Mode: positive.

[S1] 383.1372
339.1501	999	C18H21FN2NaO2+ loss of CO2
383.1373	448	C19H21FN2NaO4+ precursor
111.0563	242
280.0762	199
340.1510	125
307.0831	118	C16H14NNaO4+•
154.0516	115
137.0214	83	C5H6NaO3+
262.0681	79	C17H9FNO+
209.0827	75	C11H13O4+
Annotation: [M+Na]+ of C19H21FN2O4; best candidate, uncertain: nadifloxacin, CC1CCc2c(N3CCC(O)CC3)c(F)cc3c(=O)c(C(=O)O)cn1c23. Retention 207 s.
Structure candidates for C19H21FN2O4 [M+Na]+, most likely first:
- nadifloxacin, CC1CCc2c(N3CCC(O)CC3)c(F)cc3c(=O)c(C(=O)O)cn1c23: 0.56
- something else: 0.44

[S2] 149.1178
117.0910	999	C6H13O2+ loss of CH4O
149.1175	722	C7H17O3+ precursor
77.0645	115
131.1057	107
75.0696	100
107.0532	92
132.1092	85
89.0600	82	C4H9O2+ loss of C3H8O
91.0553	82
133.0167	75
Annotation: C7H17O3+; most likely C7H16O3 as [M+H]+. No structure assigned. This scan alone may not settle the call. Retention 210 s.

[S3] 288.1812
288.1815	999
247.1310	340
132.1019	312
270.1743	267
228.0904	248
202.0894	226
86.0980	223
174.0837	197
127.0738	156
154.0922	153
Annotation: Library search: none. Formula: undetermined. Retention 211 s.

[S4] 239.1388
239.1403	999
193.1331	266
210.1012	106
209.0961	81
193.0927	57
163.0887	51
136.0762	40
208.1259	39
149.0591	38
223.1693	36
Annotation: Tentative composition C12H19N2O3+. Retention 212 s.

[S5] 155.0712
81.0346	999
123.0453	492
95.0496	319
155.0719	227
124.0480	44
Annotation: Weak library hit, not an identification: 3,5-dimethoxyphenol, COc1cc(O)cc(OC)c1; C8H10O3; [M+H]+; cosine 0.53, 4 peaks. Formula: undetermined. Precursor loses CH4O to 123.0453, C2H4O2 to 95.0496. Fragments with one fitting formula: 123.0453 C7H7O2+, 95.0496 C6H7O+, 81.0346 C5H5O+. Retention 214 s.

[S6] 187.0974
81.0340	999	C5H5O+
127.0761	631	C7H11O2+ loss of C2H4O2
123.0453	335	C7H7O2+ loss of C2H8O2
85.0655	196	C5H9O+
181.9539	138
141.0616	92
163.1198	90
155.0714	78	C8H11O3+ loss of CH4O
152.0805	65
98.9867	59
Annotation: Tentative composition C9H15O4+. Another ion of the same compound would help confirm this. Retention 215 s.

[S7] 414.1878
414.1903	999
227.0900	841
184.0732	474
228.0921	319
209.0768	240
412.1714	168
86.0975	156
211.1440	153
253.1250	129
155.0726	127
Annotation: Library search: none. Formula: undetermined. Fragments with one fitting formula: 86.0975 C5H12N+. Retention 215 s.

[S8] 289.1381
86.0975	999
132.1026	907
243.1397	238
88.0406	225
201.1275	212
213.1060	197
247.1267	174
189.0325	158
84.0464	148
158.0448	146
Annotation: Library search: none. Formula: undetermined. Fragments with one fitting formula: 132.1026 C6H14NO2+, 88.0406 C3H6NO2+, 86.0975 C5H12N+. Often a marker: 86.0975 (leucine or isoleucine immonium); isomers are possible. Retention 218 s.

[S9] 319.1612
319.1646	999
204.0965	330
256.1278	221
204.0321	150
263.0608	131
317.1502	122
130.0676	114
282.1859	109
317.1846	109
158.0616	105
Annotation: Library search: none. Formula: undetermined. Retention 219 s.

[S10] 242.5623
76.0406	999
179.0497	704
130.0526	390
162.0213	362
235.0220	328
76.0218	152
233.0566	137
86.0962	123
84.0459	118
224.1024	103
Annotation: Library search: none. Formula: undetermined. Retention 220 s.

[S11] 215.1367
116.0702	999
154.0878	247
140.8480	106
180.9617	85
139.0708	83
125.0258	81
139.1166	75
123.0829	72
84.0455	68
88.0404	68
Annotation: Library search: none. Formula: undetermined. Retention 220 s.

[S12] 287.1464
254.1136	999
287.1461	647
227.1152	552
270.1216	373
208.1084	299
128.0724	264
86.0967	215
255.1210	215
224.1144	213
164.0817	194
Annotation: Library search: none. Formula: undetermined. Precursor loses NH3 to 270.1216, CH4O to 255.1210. Fragments with one fitting formula: 86.0967 C5H12N+. Often a marker: 86.0967 (leucine or isoleucine immonium); isomers are possible. Retention 221 s.

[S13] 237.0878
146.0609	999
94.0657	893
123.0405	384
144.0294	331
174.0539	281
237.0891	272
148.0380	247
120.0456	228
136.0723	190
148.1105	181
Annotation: [M+H]+ of C11H12N2O4; best candidate, uncertain: Formylkynurenine, NC(CC(=O)c1ccccc1NC=O)C(=O)O. Retention 221 s.

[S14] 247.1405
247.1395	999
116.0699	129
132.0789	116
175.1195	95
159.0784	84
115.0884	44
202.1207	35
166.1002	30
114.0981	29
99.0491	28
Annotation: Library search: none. Candidate ion formulas, none certain: C9H19N4O4+, score 0.20. Precursor loses CH3NO to 202.1207. Retention 222 s.

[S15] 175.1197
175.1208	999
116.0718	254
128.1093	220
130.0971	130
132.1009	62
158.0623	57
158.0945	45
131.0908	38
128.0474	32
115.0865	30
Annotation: [M+H]+ of C6H14N4O2; a weak lead is Arginine, NC(N)=NCCCC(N)C(=O)O or something close to it. Retention 222 s.

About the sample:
Source: Mus musculus
MS platform: maXis 4G
Study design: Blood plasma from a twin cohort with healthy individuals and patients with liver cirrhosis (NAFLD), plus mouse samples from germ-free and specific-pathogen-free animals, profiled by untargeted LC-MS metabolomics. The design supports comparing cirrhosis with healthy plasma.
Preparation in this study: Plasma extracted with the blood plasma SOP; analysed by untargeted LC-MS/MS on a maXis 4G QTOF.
Sample: group: germ-free mouse
Data set: Nobel twin study blood plasma
